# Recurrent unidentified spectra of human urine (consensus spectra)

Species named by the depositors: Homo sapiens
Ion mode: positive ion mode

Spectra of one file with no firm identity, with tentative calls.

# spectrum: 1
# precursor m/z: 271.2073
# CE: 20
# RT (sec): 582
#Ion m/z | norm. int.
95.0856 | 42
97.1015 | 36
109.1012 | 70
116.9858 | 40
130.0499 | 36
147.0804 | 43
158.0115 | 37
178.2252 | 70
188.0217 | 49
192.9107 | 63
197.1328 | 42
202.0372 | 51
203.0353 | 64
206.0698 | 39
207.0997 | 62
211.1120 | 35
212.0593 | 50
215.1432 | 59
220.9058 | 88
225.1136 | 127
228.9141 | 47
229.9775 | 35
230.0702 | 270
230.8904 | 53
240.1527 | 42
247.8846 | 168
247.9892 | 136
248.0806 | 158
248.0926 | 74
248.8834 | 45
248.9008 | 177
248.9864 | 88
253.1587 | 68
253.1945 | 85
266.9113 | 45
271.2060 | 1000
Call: Low-mass fragments fit 147.0804 C10H11O+, 109.1012 C8H13+, 97.1015 C7H13+, 95.0856 C7H11+. Formula: undetermined. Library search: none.

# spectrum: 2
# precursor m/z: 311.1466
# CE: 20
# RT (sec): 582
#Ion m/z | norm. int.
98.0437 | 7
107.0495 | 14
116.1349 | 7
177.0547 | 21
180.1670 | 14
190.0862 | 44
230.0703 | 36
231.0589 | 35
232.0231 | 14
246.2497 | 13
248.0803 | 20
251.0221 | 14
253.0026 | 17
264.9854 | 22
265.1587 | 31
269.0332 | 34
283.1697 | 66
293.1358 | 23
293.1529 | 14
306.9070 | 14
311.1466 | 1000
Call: Losses from the precursor: H2O to 293.1358. Low-mass fragments fit 107.0495 C7H7O+. Formula: undetermined. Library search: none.

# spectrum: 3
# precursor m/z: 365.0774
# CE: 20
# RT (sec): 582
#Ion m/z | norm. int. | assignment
86.8621 | 8 | 
121.0284 | 16 | C7H5O2+
136.9089 | 8 | 
152.0318 | 49 | C5H7NNaO3+
168.0209 | 8 | 
181.0109 | 14 | 
183.0334 | 8 | C5H11O5S+ (C9H7N2NaO lost)
189.0523 | 56 | C9H10NaO3+ (C5H8N2O3S lost)
189.0887 | 74 | C10H14NaO2+ (C4H4N2O4S lost)
191.0307 | 8 | C5H7N2O6+ (C9H11NaS lost)
191.0702 | 9 | C11H11O3+ (C3H7N2NaO3S lost)
194.9968 | 37 | C5H7O6S+ (C9H11N2Na lost)
199.0215 | 61 | 
207.0538 | 11 | 
213.0070 | 51 | 
218.0996 | 8 | C13H16NS+ (CH2NNaO6 lost)
233.0701 | 15 | 
234.0192 | 23 | C9H9NNaO3S+ (C5H9NO3 lost)
236.0352 | 133 | C9H11NNaO3S+ (C5H7NO3 lost)
244.9793 | 9 | 
248.9781 | 11 | 
253.9953 | 12 | 
259.0848 | 9 | 
262.9898 | 16 | 
268.1684 | 8 | 
275.7393 | 9 | 
277.0613 | 55 | C11H14N2NaO3S+ (C3H4O3 lost)
277.0960 | 18 | 
278.0463 | 38 | C11H13NNaO4S+ (C3H5NO2 lost)
283.8187 | 8 | 
284.9812 | 8 | 
302.6751 | 8 | 
306.0403 | 10 | C12H13NNaO5S+ (C2H5NO lost)
321.1219 | 12 | 
323.0676 | 23 | C12H16N2NaO5S+ (C2H2O lost)
365.0782 | 1000 | precursor
Call: Ion C14H18N2NaO6S+, likely [M+Na]+ of C14H18N2O6S; structure open. Another ion of the same compound would help confirm this. Estimated probability 0.75.

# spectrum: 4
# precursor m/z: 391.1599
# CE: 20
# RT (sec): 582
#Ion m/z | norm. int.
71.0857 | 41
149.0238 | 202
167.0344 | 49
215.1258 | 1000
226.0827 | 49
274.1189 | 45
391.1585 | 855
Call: Best ion formula, uncertain: C20H24NO7+. The selected precursor is its M+1 isotope peak.

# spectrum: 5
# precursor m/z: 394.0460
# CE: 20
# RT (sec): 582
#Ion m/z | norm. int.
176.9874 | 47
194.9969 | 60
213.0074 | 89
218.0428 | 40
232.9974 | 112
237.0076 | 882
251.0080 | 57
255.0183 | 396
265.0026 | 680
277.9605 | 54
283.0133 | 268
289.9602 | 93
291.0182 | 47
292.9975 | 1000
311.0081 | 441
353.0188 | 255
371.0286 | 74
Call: Losses from the precursor: C5H7NO3 to 265.0026. Formula: undetermined. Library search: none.

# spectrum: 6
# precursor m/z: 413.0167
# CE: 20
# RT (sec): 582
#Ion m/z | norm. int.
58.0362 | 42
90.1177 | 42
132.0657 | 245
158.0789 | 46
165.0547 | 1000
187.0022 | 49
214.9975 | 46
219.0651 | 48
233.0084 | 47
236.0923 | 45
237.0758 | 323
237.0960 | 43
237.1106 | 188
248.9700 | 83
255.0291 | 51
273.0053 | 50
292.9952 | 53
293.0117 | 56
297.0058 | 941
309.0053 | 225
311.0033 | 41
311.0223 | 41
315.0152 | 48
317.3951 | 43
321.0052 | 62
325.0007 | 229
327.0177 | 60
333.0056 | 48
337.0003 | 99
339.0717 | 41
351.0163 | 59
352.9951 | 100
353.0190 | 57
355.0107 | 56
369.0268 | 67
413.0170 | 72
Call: Losses from the precursor: C2H4O2 to 352.9951. Low-mass fragments fit 132.0657 C5H10NO3+. Candidate ion formulas, none certain: C10H14N4O10PS+ (score 0.20, explains 91%). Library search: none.

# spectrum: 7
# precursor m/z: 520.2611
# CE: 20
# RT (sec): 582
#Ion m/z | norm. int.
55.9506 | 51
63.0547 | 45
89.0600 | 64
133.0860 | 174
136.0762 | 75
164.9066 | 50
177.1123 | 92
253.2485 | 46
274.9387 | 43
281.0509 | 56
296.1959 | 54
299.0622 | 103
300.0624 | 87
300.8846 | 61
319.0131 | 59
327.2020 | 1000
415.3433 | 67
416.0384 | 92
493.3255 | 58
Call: Low-mass fragments fit 136.0762 C8H10NO+, 133.0860 C6H13O3+, 89.0600 C4H9O2+. Formula: undetermined. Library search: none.

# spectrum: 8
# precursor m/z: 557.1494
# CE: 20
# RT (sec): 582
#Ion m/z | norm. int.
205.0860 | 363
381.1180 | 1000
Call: Losses from the precursor: C6H8O6 to 381.1180. Candidate ion formulas, none certain: C29H25N4O6S+ (score 0.09, explains 71%). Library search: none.

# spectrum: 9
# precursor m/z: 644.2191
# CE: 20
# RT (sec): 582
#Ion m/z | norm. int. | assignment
107.0054 | 43 | 
115.1258 | 49 | 
121.9379 | 43 | 
126.1088 | 48 | 
188.1719 | 42 | 
190.9127 | 51 | 
213.0565 | 40 | 
241.2065 | 48 | 
258.2939 | 46 | 
292.1553 | 62 | C16H22NO4+
468.1866 | 1000 | C22H30NO10+ (C6H8O6 lost)
489.7653 | 47 | 
554.0300 | 42 | 
Call: Best ion formula, uncertain: C28H38NO16+. Estimated probability 0.76.

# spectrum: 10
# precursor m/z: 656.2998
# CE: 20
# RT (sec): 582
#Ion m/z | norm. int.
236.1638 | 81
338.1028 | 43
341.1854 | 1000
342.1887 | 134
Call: Formula: undetermined. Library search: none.

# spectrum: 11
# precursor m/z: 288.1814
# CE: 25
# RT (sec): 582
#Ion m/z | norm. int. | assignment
60.0809 | 87 | C3H10N+
84.0447 | 1000 | C4H6NO+
85.0287 | 228 | C4H5O2+
85.0651 | 851 | C5H9O+
88.0759 | 50 | C4H10NO+
106.0864 | 60 | C4H12NO2+ (C10H14O3 lost)
113.0234 | 61 | C5H5O3+ (C9H21NO2 lost)
130.0503 | 370 | C5H8NO3+ (C9H18O2 lost)
141.0186 | 227 | C6H5O4+ (C8H21NO lost)
141.9826 | 68 | 
144.1020 | 53 | C7H14NO2+ (C7H12O3 lost)
145.0862 | 90 | C7H13O3+ (C7H13NO2 lost)
155.9747 | 55 | 
183.9933 | 62 | 
201.0695 | 48 | 
229.1078 | 142 | C11H17O5+ (C3H9N lost)
236.8780 | 50 | 
241.9148 | 41 | 
245.9939 | 105 | 
288.1812 | 800 | precursor
Call: Ion C14H26NO5+, likely [M+H]+ of C14H25NO5; structure open. Class: Carboxylic acids and derivatives. Estimated probability 0.75.

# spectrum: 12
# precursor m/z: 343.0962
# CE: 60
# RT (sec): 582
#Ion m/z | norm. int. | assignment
56.0496 | 41 | C3H6N+
56.9648 | 97 | 
70.0652 | 50 | C4H8N+
84.0444 | 46 | C4H6NO+
84.9598 | 41 | 
91.0543 | 44 | C7H7+
136.0215 | 46 | C7H6NS+
142.0320 | 102 | C6H8NOS+
164.0166 | 1000 | C8H6NOS+ (C6H13NO5 lost)
170.0272 | 511 | C7H8NO2S+ (C7H11NO4 lost)
Call: Ion C14H19N2O6S+, likely [M+H]+ of C14H18N2O6S; structure open. Estimated probability 0.85.

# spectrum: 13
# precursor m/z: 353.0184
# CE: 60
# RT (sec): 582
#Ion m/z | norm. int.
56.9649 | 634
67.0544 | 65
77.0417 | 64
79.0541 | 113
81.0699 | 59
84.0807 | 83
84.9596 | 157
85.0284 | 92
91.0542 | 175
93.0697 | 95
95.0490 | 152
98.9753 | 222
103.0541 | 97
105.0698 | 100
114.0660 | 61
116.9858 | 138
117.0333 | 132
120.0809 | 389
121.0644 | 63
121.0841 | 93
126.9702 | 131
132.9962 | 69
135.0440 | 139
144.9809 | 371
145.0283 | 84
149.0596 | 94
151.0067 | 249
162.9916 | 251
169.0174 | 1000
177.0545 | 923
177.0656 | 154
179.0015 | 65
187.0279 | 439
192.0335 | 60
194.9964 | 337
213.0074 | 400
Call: Low-mass fragments fit 120.0809 C8H10N+, 117.0333 C8H5O+, 114.0660 C4H8N3O+, 105.0698 C8H9+, 103.0541 C8H7+, 95.0490 C6H7O+, 93.0697 C7H9+, 91.0542 C7H7+, 85.0284 C4H5O2+, 84.0807 C5H10N+, 81.0699 C6H9+, 79.0541 C6H7+, 67.0544 C5H7+. Formula: undetermined. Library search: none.

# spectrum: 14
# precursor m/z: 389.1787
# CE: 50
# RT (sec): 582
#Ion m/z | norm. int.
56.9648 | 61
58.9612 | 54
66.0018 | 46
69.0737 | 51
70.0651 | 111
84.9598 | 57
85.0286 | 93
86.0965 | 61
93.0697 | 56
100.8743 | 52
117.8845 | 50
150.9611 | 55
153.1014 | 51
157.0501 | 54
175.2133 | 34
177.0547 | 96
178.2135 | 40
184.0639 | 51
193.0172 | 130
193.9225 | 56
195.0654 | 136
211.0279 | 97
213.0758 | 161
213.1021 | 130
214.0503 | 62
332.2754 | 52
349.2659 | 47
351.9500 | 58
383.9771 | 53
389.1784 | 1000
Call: Low-mass fragments fit 157.0501 C7H9O4+, 93.0697 C7H9+, 86.0965 C5H12N+, 85.0286 C4H5O2+, 70.0651 C4H8N+. Formula: undetermined. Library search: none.

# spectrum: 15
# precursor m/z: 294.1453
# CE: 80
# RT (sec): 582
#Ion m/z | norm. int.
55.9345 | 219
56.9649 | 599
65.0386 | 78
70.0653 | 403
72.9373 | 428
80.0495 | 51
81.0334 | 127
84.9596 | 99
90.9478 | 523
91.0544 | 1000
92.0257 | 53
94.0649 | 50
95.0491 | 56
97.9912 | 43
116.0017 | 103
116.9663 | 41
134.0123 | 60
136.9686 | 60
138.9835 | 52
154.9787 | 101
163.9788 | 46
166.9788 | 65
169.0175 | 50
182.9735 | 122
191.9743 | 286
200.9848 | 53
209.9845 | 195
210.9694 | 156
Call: Best ion formula, uncertain: C14H20N3O4+. Some main peaks are unassigned, so the spectrum may be mixed.

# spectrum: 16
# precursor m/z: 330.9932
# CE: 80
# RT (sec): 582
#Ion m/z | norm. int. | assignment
56.9650 | 241 | 
63.9425 | 116 | 
65.0388 | 116 | C5H5+
67.0542 | 42 | C5H7+
80.9452 | 135 | 
84.9596 | 88 | 
90.9475 | 49 | 
91.0542 | 88 | C7H7+
95.0491 | 48 | C6H7O+
98.9559 | 137 | 
111.0440 | 44 | C6H7O2+
116.9664 | 1000 | 
121.0285 | 284 | C7H5O2+
130.9819 | 171 | 
140.9664 | 206 | 
142.9816 | 61 | 
144.9804 | 44 | 
152.9661 | 76 | 
158.9766 | 87 | 
165.0028 | 109 | 
178.2260 | 88 | 
189.0022 | 41 | 
192.9975 | 166 | 
202.9819 | 104 | 
204.9977 | 110 | 
207.0128 | 46 | 
216.9975 | 68 | 
Call: Best ion formula, uncertain: C10H14NaO5P2S+. Estimated probability 0.66.
